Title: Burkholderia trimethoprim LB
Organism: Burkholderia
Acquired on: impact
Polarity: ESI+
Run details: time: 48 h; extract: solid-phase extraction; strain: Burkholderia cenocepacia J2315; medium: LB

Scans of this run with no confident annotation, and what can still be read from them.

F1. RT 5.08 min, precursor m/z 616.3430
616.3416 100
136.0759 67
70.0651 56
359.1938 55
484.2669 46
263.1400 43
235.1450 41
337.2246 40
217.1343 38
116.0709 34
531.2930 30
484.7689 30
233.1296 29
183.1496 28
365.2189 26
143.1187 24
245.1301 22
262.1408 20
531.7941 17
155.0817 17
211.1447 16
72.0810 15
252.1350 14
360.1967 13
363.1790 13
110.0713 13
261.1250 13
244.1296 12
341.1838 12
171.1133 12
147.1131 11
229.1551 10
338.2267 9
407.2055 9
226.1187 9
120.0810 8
Fragments with one fitting formula: 155.0817 C7H11N2O2+, 147.1131 C6H15N2O2+, 143.1187 C7H15N2O+, 136.0759 C8H10NO+, 116.0709 C5H10NO2+, 110.0713 C5H8N3+, 72.0810 C4H10N+, 70.0651 C4H8N+. Commonly read as 136.0759 (tyrosine immonium), 110.0713 (histidine immonium), 70.0651 (proline immonium), though other structures fit.

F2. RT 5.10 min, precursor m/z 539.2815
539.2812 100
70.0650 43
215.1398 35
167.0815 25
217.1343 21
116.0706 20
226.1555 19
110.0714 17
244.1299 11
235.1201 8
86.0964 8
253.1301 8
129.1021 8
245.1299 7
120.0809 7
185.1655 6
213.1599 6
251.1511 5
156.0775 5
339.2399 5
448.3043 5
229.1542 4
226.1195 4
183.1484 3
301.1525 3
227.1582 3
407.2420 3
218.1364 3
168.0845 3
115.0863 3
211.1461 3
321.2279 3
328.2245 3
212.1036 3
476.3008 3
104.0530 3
Fragments with one fitting formula: 167.0815 C8H11N2O2+, 116.0706 C5H10NO2+, 115.0863 C5H11N2O+, 110.0714 C5H8N3+, 86.0964 C5H12N+, 70.0650 C4H8N+. Commonly read as 110.0714 (histidine immonium), 86.0964 (leucine or isoleucine immonium), 70.0650 (proline immonium), though other structures fit.

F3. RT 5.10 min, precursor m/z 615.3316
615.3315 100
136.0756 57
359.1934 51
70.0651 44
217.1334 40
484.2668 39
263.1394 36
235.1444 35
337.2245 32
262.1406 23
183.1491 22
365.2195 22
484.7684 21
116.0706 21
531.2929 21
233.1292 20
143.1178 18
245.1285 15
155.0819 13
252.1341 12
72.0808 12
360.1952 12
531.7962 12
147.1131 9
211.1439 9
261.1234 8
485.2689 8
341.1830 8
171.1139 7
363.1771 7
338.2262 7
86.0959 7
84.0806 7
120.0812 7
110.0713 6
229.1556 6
Fragments with one fitting formula: 155.0819 C7H11N2O2+, 147.1131 C6H15N2O2+, 136.0756 C8H10NO+, 116.0706 C5H10NO2+, 110.0713 C5H8N3+, 86.0959 C5H12N+, 84.0806 C5H10N+, 72.0808 C4H10N+, 70.0651 C4H8N+. Commonly read as 136.0756 (tyrosine immonium), 70.0651 (proline immonium), though other structures fit.
